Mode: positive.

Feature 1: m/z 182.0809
mass 182.081, i 100, ann C9H12NO3+ precursor | mass 164.071, i 28, ann C9H10NO2+ | mass 113.964, i 17 | mass 136.076, i 16, ann C8H10NO+ | mass 140.071, i 10, ann C7H10NO2+ | mass 122.060, i 8, ann C7H8NO+ | mass 131.974, i 6 | mass 141.958, i 5 | mass 141.921, i 4 | mass 159.969, i 4 | mass 72.937, i 3 | mass 56.965, i 3 | mass 112.076, i 3, ann C6H10NO+ | mass 89.060, i 2, ann C4H9O2+ | mass 71.049, i 2, ann C4H7O+ | mass 138.091, i 2, ann C8H12NO+ | mass 163.018, i 2 | mass 116.972, i 2 | mass 159.932, i 2 | mass 123.068, i 2 | mass 59.049, i 2, ann C3H7O+ | mass 57.034, i 2, ann C3H5O+ | mass 165.055, i 1, ann C9H9O3+ | mass 97.991, i 1 | mass 151.075, i 1 | mass 139.988, i 1 | mass 108.081, i 1, ann C7H10N+ | mass 75.044, i 1, ann C3H7O2+ | mass 139.924, i 1 | mass 145.008, i 1 | mass 90.948, i 1 | mass 158.048, i 1 | mass 154.086, i 1 | mass 135.032, i 1 | mass 96.081, i 1 | mass 121.065, i 1
Call: Best ion formula, uncertain: C9H12NO3+. Confidence 0.89. Observed at 3.0 min.

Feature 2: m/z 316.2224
mass 72.081, i 100, ann C4H10N+ | mass 171.149, i 95, ann C9H19N2O+ | mass 86.096, i 48, ann C5H12N+ | mass 199.180, i 14, ann C11H23N2O+ | mass 199.144, i 12, ann C10H19N2O2+ | mass 116.071, i 11, ann C5H10NO2+ | mass 217.155, i 8, ann C10H21N2O3+ | mass 173.128, i 8, ann C8H17N2O2+ | mass 70.065, i 6, ann C4H8N+ | mass 203.139, i 5, ann C9H19N2O3+ | mass 120.081, i 4 | mass 118.086, i 3 | mass 84.081, i 2
Call: Likely CC(C)C(N)C(=O)NC(C(=O)NC(C(=O)O)C(C)C)C(C)C or a close isomer (C15H29N3O4, [M+H]+). Confidence 0.70. Observed at 2.8 min.
Structure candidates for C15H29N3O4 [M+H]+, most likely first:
CC(C)C(N)C(=O)NC(C(=O)NC(C(=O)O)C(C)C)C(C)C 70%
something else 30%

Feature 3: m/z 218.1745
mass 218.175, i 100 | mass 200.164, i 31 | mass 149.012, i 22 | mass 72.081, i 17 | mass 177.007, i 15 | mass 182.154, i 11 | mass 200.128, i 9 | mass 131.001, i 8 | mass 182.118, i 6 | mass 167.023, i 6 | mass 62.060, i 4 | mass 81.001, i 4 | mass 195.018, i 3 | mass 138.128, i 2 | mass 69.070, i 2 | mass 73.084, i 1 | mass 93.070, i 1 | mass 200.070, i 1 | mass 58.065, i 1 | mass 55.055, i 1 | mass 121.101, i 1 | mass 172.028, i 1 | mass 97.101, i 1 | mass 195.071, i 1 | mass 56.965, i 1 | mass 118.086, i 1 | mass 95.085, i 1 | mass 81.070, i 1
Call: Likely formula C11H23NO3 ([M+H]+, ion C11H24NO3+). Observed at 2.9 min.

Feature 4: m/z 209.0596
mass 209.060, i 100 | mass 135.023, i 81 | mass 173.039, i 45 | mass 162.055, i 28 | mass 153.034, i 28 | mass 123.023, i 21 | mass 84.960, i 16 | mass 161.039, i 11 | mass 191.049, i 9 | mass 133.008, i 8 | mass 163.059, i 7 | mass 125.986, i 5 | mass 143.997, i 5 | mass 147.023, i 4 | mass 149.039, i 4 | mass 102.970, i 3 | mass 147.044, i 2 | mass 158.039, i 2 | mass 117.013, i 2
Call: Likely calcium adduct ion: CaC8H13N2O2+. Confidence 0.83. Observed at 2.9 min.

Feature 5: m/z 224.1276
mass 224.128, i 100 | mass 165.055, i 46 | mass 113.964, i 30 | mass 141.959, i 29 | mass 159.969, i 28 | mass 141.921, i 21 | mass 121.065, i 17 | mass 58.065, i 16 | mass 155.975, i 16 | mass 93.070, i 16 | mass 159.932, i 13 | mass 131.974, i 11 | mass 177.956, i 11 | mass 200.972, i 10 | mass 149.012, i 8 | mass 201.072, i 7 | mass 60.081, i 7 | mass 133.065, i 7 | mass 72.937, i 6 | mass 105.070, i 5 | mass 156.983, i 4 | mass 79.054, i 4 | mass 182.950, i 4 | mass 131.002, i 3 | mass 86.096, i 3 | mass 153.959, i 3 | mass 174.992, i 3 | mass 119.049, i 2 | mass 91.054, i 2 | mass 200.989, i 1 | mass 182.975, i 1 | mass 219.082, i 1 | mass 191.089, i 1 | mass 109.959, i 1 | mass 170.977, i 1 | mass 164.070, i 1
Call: The ion is C12H18NO3+. This scan alone may not settle the call. Observed at 3.0 min.

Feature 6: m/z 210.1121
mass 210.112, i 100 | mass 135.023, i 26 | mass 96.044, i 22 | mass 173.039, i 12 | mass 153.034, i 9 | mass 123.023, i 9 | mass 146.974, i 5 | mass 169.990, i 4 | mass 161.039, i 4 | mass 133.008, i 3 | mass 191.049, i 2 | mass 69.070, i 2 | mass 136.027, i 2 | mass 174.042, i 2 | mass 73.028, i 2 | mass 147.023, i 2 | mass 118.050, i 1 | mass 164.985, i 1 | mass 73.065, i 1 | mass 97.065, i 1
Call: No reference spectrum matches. No formula scored well. Small ions: 96.044 C5H6NO+, 73.028 C3H5O2+, 69.070 C5H9+. Observed at 2.8 min.

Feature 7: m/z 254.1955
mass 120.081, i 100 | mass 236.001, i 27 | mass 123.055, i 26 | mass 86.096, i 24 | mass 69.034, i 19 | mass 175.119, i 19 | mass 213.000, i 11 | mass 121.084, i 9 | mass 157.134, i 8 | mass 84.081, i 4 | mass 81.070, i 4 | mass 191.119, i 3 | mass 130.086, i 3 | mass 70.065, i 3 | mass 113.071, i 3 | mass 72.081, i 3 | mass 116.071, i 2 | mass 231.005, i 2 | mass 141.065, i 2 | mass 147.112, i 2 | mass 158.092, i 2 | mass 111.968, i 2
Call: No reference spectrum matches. No formula scored well. Small ions: 157.134 C8H17N2O+, 123.055 C6H7N2O+, 86.096 C5H12N+. Observed at 2.8 min.

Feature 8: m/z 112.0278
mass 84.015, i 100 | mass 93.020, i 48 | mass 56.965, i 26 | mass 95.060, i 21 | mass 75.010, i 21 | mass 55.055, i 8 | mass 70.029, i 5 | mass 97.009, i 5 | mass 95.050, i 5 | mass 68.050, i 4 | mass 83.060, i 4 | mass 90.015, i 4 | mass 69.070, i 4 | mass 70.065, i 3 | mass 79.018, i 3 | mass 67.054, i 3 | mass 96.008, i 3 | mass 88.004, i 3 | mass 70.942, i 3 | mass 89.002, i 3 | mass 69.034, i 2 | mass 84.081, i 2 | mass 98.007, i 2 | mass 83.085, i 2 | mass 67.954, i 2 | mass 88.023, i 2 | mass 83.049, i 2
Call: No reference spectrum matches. No formula scored well. Small ions: 70.029 C3H4NO+. Observed at 2.9 min.

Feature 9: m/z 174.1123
mass 156.102, i 100, ann C8H14NO2+ | mass 112.028, i 24 | mass 146.060, i 15 | mass 150.014, i 7 | mass 151.937, i 6 | mass 174.113, i 5, ann C8H16NO3+ precursor | mass 57.070, i 5, ann C4H9+ | mass 95.085, i 5, ann C7H11+ | mass 138.091, i 4, ann C8H12NO+ | mass 133.927, i 4 | mass 118.065, i 4 | mass 69.070, i 3 | mass 122.019, i 3 | mass 90.055, i 3 | mass 97.065, i 3 | mass 139.075, i 3 | mass 126.091, i 2 | mass 121.033, i 2 | mass 86.096, i 2 | mass 110.060, i 2 | mass 110.096, i 2
Call: Likely formula C8H15NO3 ([M+H]+, ion C8H16NO3+). Confidence 0.85. Observed at 3.0 min.

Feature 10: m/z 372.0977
mass 182.024, i 100 | mass 196.037, i 61, ann C10H7NNaO2+ | mass 86.096, i 37, ann C5H12N+ | mass 129.055, i 24, ann C6H9O3+ | mass 213.064, i 21, ann C10H10N2NaO2+ | mass 84.081, i 17, ann C5H10N+ | mass 147.065, i 17, ann C6H11O4+ | mass 111.044, i 16, ann C6H7O2+ | mass 307.221, i 15 | mass 353.226, i 14 | mass 70.065, i 14, ann C4H8N+ | mass 110.071, i 13, ann C5H8N3+ | mass 106.065, i 12, ann C7H8N+ | mass 72.081, i 12, ann C4H10N+ | mass 277.095, i 11, ann C15H14N2NaO2+ | mass 300.114, i 11, ann C14H19N3NaOS+ | mass 101.060, i 11, ann C5H9O2+ | mass 133.086, i 6 | mass 116.071, i 6, ann C5H10NO2+ | mass 89.060, i 5 | mass 128.048, i 4, ann C7H7NNa+ | mass 120.081, i 4, ann C8H10N+ | mass 156.077, i 4 | mass 57.070, i 4 | mass 103.039, i 3 | mass 308.222, i 3 | mass 71.086, i 3 | mass 99.936, i 3 | mass 129.102, i 3 | mass 323.833, i 3 | mass 289.192, i 3 | mass 84.044, i 3 | mass 69.077, i 2
Call: Likely Ampicillin, CC1(C)SC2C(NC(=O)C(N)c3ccccc3)C(=O)N2C1C(=O)O or a close isomer (C16H19N3O4S, [M+Na]+). Confidence 0.83. Observed at 2.9 min.
Structure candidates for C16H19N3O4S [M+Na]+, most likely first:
Ampicillin, CC1(C)SC2C(NC(=O)C(N)c3ccccc3)C(=O)N2C1C(=O)O 83%
CC1(C(=O)O)CSC2C(NC(=O)C(N)c3ccccc3)C(=O)N2C1 5%
something else 12%

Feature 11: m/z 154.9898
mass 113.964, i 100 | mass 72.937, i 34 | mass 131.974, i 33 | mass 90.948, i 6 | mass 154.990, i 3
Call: Reads as inorganic or metal-containing ion. Confidence 0.80. Observed at 2.9 min.

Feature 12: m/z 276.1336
mass 188.071, i 100, ann C11H10NO2+ | mass 205.097, i 48, ann C11H13N2O2+ | mass 129.102, i 16, ann C6H13N2O+ | mass 84.081, i 11, ann C5H10N+ | mass 149.012, i 11 | mass 230.174, i 6 | mass 86.096, i 5, ann C5H12N+ | mass 193.997, i 5 | mass 99.055, i 4, ann C4H7N2O+ | mass 70.065, i 4 | mass 258.170, i 4 | mass 216.158, i 4 | mass 132.080, i 3 | mass 212.006, i 3 | mass 146.059, i 3 | mass 93.016, i 3 | mass 113.963, i 2
Call: Likely Alanyl-tryptophan, CC(N)C(=O)NC(Cc1c[nH]c2ccccc12)C(=O)O or a close isomer (C14H17N3O3, [M+H]+). Confidence 0.70. Observed at 2.9 min.
Structure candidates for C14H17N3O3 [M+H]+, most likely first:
Alanyl-tryptophan, CC(N)C(=O)NC(Cc1c[nH]c2ccccc12)C(=O)O 70%
something else 30%

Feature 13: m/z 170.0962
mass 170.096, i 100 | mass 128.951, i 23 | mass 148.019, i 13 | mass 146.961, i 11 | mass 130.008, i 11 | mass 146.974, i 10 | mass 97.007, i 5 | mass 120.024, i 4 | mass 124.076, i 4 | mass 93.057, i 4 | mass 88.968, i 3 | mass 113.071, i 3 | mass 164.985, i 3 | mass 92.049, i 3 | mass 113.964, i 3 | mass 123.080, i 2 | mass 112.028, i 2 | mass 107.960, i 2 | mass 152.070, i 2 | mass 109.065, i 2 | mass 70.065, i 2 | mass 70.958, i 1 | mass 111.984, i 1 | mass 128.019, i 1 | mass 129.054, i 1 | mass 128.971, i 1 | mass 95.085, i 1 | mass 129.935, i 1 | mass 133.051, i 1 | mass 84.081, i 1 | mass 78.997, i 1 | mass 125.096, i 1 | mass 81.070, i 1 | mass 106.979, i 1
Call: Best ion formula, uncertain: C12H12N+. Observed at 2.8 min.

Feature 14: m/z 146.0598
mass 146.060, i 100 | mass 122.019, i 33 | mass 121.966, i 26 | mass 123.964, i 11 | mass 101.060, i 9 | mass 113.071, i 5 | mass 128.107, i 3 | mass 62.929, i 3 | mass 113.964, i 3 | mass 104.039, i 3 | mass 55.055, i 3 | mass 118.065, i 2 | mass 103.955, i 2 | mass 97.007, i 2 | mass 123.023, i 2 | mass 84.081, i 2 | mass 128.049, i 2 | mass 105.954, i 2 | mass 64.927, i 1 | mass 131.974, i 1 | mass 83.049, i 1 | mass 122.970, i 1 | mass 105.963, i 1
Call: The ion is C9H8NO+. Possibly formed in the source. Observed at 2.9 min.

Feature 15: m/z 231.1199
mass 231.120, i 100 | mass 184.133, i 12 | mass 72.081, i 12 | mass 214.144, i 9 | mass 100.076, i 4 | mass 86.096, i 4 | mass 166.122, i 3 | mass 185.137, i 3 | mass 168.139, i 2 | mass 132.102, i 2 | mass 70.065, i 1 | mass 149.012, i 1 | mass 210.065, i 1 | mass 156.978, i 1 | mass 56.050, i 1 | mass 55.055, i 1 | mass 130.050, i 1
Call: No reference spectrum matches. No formula scored well. Small ions: 166.122 C10H16NO+, 100.076 C5H10NO+, 86.096 C5H12N+, 72.081 C4H10N+, 70.065 C4H8N+. Observed at 2.8 min.

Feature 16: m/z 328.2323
mass 116.071, i 100 | mass 86.096, i 84 | mass 185.165, i 80 | mass 72.081, i 23 | mass 282.181, i 21 | mass 70.065, i 20 | mass 89.060, i 15, ann C4H9O2+ | mass 213.159, i 11 | mass 133.086, i 8, ann C6H13O3+ | mass 110.071, i 7 | mass 221.012, i 6 | mass 215.139, i 5 | mass 84.081, i 4
Call: The ion is C14H34NO7+. This scan alone may not settle the call. Confidence 0.92. Observed at 2.8 min.

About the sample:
Organism or sample type: Hyaena hyaena
Acquired on: Q Exactive
This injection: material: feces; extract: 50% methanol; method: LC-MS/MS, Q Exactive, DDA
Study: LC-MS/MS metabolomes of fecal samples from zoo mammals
Keywords: Feces
